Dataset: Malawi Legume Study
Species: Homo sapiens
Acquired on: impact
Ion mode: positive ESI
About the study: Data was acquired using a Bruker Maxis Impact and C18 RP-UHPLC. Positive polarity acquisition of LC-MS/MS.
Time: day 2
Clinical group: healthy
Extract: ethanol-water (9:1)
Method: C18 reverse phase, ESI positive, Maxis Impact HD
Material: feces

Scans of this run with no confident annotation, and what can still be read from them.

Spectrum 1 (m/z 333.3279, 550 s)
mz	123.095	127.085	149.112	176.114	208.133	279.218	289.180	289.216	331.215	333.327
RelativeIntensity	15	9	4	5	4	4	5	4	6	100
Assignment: Ion formula C22H41N2+; adduct and structure open. This scan alone may not settle the call.

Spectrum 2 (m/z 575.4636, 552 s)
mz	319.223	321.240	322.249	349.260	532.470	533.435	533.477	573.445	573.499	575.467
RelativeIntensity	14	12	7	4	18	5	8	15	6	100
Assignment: Ion formula probably C36H63O5+. This scan alone may not settle the call.

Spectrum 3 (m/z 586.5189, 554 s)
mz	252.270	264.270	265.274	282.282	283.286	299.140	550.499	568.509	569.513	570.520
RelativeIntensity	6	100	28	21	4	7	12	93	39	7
ann	C17H34N+	C18H34N+	-	C18H36NO+	-	-	C38H64NO+ (loss of 2 H2O)	C38H66NO2+ (loss of H2O)	-	-
Assignment: A weak lead: Cer 38:5;O2, C38H67NO3, [M+H]+.

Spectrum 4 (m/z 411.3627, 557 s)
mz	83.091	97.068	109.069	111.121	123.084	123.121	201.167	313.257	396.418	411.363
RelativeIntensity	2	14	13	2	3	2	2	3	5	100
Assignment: Ion formula probably C29H47O+. This scan alone may not settle the call.

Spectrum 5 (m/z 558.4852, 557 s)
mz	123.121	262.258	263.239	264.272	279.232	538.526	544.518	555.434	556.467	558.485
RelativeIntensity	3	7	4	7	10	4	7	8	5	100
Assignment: Ion formula C34H65NNaO3+; adduct and structure open. This ion alone may not settle the call.

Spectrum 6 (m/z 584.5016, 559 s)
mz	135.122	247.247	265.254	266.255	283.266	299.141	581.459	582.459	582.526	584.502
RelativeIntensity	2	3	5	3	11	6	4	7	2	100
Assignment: Ion formula probably C36H67NNaO3+. This ion alone may not settle the call.

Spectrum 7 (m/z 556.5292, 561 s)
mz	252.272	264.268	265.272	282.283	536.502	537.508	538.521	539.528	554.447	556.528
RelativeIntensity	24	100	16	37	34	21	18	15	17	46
ann	C17H34N+	C18H34N+	-	C18H36NO+	-	-	C34H68NO3+ (loss of H2O)	-	-	C34H70NO4+ (precursor)
Assignment: A weak lead: Cer 34:0;O3, C34H69NO4, [M+H]+.

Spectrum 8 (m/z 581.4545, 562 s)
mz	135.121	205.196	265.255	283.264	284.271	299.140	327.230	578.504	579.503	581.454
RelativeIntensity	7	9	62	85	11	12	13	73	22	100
ann	-	C15H25+	C18H33O+	C18H35O2+	-	-	-	-	-	C38H61O4+ (precursor)
Assignment: Ion formula probably C38H61O4+. This scan alone may not settle the call.

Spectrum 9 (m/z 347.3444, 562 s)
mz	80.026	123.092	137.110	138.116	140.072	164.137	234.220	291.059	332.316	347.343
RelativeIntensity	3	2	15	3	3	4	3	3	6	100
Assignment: Ion formula probably C23H43N2+. This scan alone may not settle the call.

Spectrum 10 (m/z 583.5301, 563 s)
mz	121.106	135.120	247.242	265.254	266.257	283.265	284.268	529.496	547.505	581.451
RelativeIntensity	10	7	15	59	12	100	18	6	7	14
ann	-	-	C18H31+	C18H33O+	-	C18H35O2+	-	C36H65O2+ (loss of 3 H2O)	-	-
Assignment: Ion formula C36H71O5+; adduct and structure open. This scan alone may not settle the call.

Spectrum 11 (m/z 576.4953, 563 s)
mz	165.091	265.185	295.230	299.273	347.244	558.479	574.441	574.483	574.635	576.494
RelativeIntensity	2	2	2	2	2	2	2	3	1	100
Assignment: Ion formula C34H67NNaO4+; adduct and structure open. This ion alone may not settle the call.

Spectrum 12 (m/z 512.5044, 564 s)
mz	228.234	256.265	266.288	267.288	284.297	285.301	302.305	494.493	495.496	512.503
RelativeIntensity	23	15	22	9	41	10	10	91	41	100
ann	C14H30NO+	C16H34NO+	C18H36N+	-	C18H38NO+	-	C18H40NO2+	C32H64NO2+ (loss of H2O)	-	C32H66NO3+ (precursor)
Assignment: A weak lead: Cer 32:0;O2, C32H65NO3, [M+H]+.

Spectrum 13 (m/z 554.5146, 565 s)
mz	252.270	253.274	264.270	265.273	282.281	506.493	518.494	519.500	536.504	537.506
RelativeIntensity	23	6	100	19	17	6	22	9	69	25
ann	C17H34N+	-	C18H34N+	-	C18H36NO+	C33H64NO2+ (loss of CH4O2)	C34H64NO2+ (loss of 2 H2O)	-	C34H66NO3+ (loss of H2O)	-
Assignment: A weak lead: Cer 34:1;O3, C34H67NO4, [M+H]+.

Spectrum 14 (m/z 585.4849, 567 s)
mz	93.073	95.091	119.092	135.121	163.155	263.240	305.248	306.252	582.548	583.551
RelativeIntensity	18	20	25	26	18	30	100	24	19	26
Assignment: Ion formula probably C38H65O4+. Much of the strong signal is not assigned to this ion.

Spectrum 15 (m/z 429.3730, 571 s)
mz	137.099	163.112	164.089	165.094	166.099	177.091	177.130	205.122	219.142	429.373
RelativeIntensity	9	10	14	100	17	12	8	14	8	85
ann	-	C11H15O+	-	C10H13O2+	-	C11H13O2+	C12H17O+	C13H17O2+	-	C29H49O2+ (precursor)
Assignment: Ion C29H49O2+, likely [M+H]+ of C29H48O2; structure open.
Candidates for C29H48O2 [M+H]+, with the chance of each: 13% Cc1c(C)c2c(c(C)c1O)C=CC(C)(CCCC(C)CCCC(C)CCCC(C)C)O2 | 3% C=C(C)C(CCC(C)CCCC(C)C)CCC1(C)CCc2c(C)c(O)c(C)c(C)c2O1 | 84% something else

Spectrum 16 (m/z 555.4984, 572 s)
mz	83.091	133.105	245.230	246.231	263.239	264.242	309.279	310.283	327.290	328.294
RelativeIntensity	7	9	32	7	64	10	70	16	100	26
ann	-	-	C18H29+	-	C18H31O+	-	C20H37O2+	-	C20H39O3+	-
Assignment: Ion formula probably C34H67O5+.

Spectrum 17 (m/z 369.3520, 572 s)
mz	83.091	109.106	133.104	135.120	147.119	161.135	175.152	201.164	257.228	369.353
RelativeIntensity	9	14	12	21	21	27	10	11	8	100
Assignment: Ion formula C27H45+; adduct and structure open. This scan alone may not settle the call.

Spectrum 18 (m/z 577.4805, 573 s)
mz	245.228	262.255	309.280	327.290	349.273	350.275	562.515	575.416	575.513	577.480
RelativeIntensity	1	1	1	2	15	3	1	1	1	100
ann	C18H29+	-	-	C20H39O3+	C20H38NaO3+	-	-	-	-	C34H66NaO5+ (precursor)
Assignment: Ion formula probably C34H66NaO5+. This ion alone may not settle the call.

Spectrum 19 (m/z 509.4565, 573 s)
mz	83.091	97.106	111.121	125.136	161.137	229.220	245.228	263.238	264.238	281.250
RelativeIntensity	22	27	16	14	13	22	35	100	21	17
ann	-	-	-	-	-	-	C18H29+	C18H31O+	-	C18H33O2+
Assignment: Ion formula probably C32H61O4+.

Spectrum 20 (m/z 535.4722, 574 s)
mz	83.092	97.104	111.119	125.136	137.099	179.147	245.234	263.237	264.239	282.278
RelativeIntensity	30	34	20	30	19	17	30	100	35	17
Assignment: Ion formula probably C34H63O4+. Much of the strong signal is not assigned to this ion.

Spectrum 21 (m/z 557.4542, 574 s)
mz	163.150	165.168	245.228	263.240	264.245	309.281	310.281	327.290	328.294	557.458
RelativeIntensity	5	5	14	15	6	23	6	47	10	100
ann	C12H19+	-	C18H29+	C18H31O+	-	C20H37O2+	-	C20H39O3+	-	C36H61O4+ (precursor)
Assignment: Ion formula probably C36H61O4+. This ion alone may not settle the call.

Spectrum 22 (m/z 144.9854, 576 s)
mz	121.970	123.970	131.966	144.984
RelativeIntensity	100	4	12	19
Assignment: Likely inorganic or metal-containing ion. This scan alone may not settle the call.

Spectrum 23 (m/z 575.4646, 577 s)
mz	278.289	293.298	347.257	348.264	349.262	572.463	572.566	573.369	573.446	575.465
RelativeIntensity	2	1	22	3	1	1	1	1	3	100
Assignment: Candidate ion formulas, none certain: C31H63N2O7+ (53% of fragment height).

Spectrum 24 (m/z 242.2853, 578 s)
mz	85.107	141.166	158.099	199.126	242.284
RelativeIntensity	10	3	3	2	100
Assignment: Ion formula probably C16H36N+.

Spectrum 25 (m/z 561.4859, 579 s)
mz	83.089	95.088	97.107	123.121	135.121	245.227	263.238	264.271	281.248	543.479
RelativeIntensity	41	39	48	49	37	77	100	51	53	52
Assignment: Ion formula C34H66NaO4+; adduct and structure open. This ion alone may not settle the call.

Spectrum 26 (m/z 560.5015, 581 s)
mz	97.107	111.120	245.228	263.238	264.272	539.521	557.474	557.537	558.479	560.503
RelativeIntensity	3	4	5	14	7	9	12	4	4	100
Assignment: Ion formula probably C36H66NO3+. This scan alone may not settle the call.

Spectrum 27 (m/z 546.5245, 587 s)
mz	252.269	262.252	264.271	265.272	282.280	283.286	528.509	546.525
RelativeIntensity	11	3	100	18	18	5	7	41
ann	C17H34N+	-	C18H34N+	-	C18H36NO+	-	-	C36H68NO2+ (precursor)
Assignment: Ion formula C36H68NO2+; adduct and structure open. This scan alone may not settle the call.

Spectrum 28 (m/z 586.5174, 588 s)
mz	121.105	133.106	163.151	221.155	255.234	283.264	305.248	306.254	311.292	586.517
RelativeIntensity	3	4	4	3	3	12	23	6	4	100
ann	-	-	-	C14H21O2+	C16H31O2+	C18H35O2+	-	-	-	C36H69NNaO3+ (precursor)
Assignment: Probably Cer 36:2;O2, C36H69NO3, as [M+Na]+. This ion alone may not settle the call.

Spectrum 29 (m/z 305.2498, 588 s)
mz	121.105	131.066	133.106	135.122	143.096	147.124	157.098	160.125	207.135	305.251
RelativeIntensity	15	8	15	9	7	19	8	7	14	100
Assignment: Ion formula C20H33O2+; adduct and structure open. This scan alone may not settle the call.

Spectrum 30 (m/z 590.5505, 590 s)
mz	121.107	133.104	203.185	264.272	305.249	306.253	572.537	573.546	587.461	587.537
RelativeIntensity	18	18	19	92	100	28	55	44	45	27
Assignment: Ion formula probably C38H72NO3+.

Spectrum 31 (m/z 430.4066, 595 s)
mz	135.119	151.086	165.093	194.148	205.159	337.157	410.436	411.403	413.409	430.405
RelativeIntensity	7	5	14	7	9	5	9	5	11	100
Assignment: No confident match or formula.

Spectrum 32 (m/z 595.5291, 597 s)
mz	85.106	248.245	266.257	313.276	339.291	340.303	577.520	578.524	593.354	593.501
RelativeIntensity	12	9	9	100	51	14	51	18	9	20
ann	-	-	-	C19H37O3+	C21H39O3+	-	C37H69O4+ (loss of H2O)	-	-	-
Assignment: Ion formula probably C37H71O5+.

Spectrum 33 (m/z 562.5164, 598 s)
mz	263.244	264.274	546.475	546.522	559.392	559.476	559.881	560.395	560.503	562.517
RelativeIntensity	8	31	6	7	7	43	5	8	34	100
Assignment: Ion formula probably C36H68NO3+. This scan alone may not settle the call.

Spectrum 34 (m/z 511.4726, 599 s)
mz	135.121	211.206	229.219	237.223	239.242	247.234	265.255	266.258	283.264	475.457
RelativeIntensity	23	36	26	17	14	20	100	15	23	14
ann	-	C14H27O+	C14H29O2+	C16H29O+	-	-	C18H33O+	-	C18H35O2+	C32H59O2+ (loss of 2 H2O)
Assignment: Ion formula probably C32H63O4+.
